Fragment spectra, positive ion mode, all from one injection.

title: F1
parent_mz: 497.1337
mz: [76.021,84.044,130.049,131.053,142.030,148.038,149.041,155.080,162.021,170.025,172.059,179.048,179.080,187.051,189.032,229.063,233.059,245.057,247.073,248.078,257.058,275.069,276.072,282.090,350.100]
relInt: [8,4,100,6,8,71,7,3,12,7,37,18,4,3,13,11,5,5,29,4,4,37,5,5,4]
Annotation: Ion C20H25N4O9S+, likely [M+H]+ of C20H24N4O9S; structure open. Elutes at 2.9 min.
Annotated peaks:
- 172.059 = C7H10NO4+
- 170.025 = C7H8NO2S+
- 162.021 = C5H8NO3S+
- 148.038 = C8H6NO2+
- 130.049 = C5H8NO3+
- 84.044 = C4H6NO+
- 76.021 = C2H6NS+
Chance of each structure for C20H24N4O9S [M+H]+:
- CC(=O)NC(CCC(=O)NC(CSC(=O)c1ccccc1NC=O)C(=O)NCC(=O)O)C(=O)O (in silico) 10%
- something else 90%

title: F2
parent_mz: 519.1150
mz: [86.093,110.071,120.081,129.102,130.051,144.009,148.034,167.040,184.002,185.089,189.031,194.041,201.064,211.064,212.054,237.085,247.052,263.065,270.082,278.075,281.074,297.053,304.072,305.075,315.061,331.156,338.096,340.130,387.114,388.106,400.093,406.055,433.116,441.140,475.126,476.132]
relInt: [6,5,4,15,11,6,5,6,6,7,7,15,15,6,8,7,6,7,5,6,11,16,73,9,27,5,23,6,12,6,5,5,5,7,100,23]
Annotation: Ion C20H24N4NaO9S+, likely [M+Na]+ of C20H24N4O9S; structure open. Class: Carboxylic acids and derivatives. Another ion of the same compound would help confirm this. Elutes at 3.0 min.
Annotated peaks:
- 433.116 = C19H21N4O6S+
- 270.082 = C12H13N3NaO3+
- 237.085 = C11H13N2O4+
- 212.054 = C9H10NO5+
- 211.064 = C8H11N4OS+
- 194.041 = C7H9NNaO4+
- 185.089 = C6H14N2NaO3+
- 148.034 = C3H6N3O4+
- 130.051 = C8H6N2+•
- 129.102 = C6H13N2O+
- 110.071 = C5H8N3+

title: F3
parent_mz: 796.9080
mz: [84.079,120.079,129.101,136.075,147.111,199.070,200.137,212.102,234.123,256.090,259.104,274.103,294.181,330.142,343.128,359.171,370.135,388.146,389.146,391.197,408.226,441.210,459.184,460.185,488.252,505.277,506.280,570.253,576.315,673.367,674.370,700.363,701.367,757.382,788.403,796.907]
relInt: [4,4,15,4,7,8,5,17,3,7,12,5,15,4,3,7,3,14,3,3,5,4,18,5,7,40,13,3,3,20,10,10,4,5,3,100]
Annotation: Small ions: 136.075 C8H10NO+, 120.079 C8H10N+, 84.079 C5H10N+. No confident formula. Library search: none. Elutes at 3.2 min.

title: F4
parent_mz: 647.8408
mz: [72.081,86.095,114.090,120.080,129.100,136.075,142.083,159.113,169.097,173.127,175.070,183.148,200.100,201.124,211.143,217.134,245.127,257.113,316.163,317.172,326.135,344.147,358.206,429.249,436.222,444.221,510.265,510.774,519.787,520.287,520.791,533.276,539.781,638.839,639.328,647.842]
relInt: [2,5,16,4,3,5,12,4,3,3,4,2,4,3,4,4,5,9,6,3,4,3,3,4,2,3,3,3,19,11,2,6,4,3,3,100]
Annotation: Small ions: 136.075 C8H10NO+, 120.080 C8H10N+, 86.095 C5H12N+. No confident formula. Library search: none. Elutes at 3.2 min.

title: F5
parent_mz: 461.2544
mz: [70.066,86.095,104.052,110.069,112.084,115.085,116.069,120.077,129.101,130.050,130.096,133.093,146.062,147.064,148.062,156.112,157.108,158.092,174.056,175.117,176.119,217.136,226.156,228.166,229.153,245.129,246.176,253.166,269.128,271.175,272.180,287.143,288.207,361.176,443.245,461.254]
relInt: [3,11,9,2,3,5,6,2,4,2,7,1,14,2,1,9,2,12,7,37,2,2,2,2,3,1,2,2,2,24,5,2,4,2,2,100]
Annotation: Small ions: 156.112 C7H14N3O+, 130.096 C5H12N3O+, 129.101 C6H13N2O+, 116.069 C5H10NO2+, 115.085 C5H11N2O+, 86.095 C5H12N+. No confident formula. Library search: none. Elutes at 2.9 min.

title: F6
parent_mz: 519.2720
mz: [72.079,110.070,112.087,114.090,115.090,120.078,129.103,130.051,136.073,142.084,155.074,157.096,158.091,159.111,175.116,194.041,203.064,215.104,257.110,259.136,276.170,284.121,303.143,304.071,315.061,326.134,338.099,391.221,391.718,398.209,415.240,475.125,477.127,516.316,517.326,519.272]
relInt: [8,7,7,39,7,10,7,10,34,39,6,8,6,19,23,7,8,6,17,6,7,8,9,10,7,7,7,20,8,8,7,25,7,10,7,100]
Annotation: Small ions: 158.091 C6H12N3O2+. No confident formula. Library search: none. Elutes at 2.9 min.

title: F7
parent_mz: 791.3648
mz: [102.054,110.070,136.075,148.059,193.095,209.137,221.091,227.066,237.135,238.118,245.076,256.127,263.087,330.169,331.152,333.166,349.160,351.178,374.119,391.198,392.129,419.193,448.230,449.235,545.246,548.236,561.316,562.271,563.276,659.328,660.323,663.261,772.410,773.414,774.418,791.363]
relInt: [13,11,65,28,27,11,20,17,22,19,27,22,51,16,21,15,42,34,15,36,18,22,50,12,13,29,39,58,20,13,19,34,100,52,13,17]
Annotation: Small ions: 110.070 C5H8N3+, 102.054 C4H8NO2+. No confident formula. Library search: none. Elutes at 3.1 min.

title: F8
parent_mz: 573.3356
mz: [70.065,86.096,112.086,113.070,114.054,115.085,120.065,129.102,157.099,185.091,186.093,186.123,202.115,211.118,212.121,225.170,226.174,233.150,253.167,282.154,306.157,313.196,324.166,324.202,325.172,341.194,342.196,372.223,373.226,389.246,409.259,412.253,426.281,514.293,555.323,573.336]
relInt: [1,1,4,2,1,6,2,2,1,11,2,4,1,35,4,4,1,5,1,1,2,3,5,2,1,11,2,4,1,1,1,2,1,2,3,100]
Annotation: Small ions: 129.102 C6H13N2O+, 115.085 C5H11N2O+, 112.086 C5H10N3+. No confident formula. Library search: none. Elutes at 2.9 min.

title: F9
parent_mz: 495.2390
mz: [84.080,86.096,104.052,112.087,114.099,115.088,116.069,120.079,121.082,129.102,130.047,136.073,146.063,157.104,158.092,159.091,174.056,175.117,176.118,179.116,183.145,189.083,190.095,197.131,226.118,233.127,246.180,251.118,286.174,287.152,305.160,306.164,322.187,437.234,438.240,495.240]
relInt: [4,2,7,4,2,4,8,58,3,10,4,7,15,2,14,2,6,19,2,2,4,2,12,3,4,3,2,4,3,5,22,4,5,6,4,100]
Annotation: Small ions: 129.102 C6H13N2O+, 120.079 C8H10N+, 84.080 C5H10N+. No confident formula. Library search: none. Elutes at 3.2 min.

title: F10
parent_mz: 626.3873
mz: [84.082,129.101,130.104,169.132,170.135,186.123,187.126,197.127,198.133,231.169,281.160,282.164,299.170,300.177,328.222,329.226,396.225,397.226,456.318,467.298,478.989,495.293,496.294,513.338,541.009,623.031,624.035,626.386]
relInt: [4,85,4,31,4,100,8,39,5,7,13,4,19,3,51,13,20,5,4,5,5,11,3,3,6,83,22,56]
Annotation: Ion C29H52N7O8+, likely [M+H]+ of C29H51N7O8; structure open. Elutes at 3.1 min.
Annotated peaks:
- 626.386 = precursor
- 456.318 = C27H42N3O3+
- 281.160 = C13H21N4O3+
- 231.169 = C11H23N2O3+
- 197.127 = C10H17N2O2+
- 186.123 = C8H16N3O2+
- 169.132 = C9H17N2O+
- 129.101 = C6H13N2O+

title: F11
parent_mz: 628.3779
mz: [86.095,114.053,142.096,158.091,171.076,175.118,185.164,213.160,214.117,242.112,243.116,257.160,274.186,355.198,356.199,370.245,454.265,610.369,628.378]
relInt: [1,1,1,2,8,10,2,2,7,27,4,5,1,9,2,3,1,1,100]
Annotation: Small ions: 158.091 C6H12N3O2+, 86.095 C5H12N+. No confident formula. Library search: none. Elutes at 3.0 min.

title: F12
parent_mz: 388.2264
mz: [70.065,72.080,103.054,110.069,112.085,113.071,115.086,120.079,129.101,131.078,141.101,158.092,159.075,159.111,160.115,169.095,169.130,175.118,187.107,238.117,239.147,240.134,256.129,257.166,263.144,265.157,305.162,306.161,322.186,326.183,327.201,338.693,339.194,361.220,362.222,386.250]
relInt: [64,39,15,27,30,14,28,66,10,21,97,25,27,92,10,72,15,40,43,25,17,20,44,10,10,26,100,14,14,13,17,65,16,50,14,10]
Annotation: Small ions: 159.075 C6H11N2O3+, 115.086 C5H11N2O+, 113.071 C5H9N2O+, 112.085 C5H10N3+, 103.054 C8H7+, 72.080 C4H10N+, 70.065 C4H8N+. Candidate ion formulas, none certain: C18H34N3O4S+ (score 0.17, explains 71%). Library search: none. Elutes at 3.0 min.

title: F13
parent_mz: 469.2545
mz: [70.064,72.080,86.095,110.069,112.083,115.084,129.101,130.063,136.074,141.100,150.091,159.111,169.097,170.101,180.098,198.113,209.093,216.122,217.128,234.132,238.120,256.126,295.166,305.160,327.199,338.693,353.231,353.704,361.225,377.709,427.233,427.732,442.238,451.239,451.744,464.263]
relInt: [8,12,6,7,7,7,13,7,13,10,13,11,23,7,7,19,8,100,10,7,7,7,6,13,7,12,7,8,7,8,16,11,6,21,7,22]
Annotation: Small ions: 150.091 C9H12NO+, 130.063 C9H8N+, 72.080 C4H10N+, 70.064 C4H8N+. No confident formula. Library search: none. Elutes at 3.1 min.

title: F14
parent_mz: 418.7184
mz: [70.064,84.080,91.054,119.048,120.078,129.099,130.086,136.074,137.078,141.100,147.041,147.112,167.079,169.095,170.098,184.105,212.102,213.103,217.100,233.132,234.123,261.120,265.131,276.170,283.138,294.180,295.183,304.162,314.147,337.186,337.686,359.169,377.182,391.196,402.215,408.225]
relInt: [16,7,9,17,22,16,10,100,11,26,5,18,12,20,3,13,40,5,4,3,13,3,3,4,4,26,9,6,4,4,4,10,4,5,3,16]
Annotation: Small ions: 147.112 C6H15N2O2+, 91.054 C7H7+, 84.080 C5H10N+, 70.064 C4H8N+. No confident formula. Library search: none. Elutes at 2.9 min.

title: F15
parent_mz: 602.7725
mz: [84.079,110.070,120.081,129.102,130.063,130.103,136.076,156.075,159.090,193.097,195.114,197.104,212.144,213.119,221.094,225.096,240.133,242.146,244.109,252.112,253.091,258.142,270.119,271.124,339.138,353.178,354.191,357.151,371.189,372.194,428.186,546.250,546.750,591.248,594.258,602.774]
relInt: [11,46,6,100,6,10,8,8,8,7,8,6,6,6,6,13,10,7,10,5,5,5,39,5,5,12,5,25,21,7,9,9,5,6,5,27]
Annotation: Small ions: 159.090 C10H11N2+, 156.075 C6H10N3O2+, 129.102 C6H13N2O+, 110.070 C5H8N3+. No confident formula. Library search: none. Elutes at 2.9 min.

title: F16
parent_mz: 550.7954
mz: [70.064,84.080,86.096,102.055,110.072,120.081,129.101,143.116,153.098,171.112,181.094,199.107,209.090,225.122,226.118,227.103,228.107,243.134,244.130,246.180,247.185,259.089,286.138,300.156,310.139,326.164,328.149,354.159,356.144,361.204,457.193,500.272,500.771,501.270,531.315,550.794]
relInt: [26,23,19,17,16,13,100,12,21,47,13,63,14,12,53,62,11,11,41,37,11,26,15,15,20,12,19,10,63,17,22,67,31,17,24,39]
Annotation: Small ions: 129.101 C6H13N2O+, 102.055 C4H8NO2+, 86.096 C5H12N+, 84.080 C5H10N+, 70.064 C4H8N+. No confident formula. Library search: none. Elutes at 3.2 min.

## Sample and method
Organism: Mus musculus
Instrument: impact
Sample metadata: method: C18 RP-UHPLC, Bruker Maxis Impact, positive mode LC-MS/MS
